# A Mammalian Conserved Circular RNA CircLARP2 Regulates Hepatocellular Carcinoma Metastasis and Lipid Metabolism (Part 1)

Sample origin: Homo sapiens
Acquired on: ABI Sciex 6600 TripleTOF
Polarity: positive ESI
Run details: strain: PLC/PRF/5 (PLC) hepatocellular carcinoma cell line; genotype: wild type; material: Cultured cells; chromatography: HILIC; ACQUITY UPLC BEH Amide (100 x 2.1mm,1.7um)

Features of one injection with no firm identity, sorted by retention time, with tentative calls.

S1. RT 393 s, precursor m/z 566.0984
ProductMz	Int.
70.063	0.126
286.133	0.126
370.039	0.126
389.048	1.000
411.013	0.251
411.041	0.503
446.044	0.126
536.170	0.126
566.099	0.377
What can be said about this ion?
Formula candidates: C31H21NO8P+ (82% of fragment height). The spectrum may be mixed.

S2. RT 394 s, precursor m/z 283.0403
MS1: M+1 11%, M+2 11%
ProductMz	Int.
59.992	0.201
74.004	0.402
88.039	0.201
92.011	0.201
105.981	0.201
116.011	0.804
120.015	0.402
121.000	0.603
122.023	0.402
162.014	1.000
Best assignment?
Ion formula probably C8H15N2O5S2+. Class: Carboxylic acids and derivatives. Estimated probability 0.79.
Peak assignments: 122.023 = C6H4NO2+; 88.039 = C3H6NO2+; 59.992 = CH2NS+

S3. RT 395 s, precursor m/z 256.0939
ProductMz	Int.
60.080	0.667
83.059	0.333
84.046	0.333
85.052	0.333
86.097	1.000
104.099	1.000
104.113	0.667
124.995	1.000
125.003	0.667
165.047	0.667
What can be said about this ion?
The ion is C8H19NO6P+. This scan alone may not settle the call.
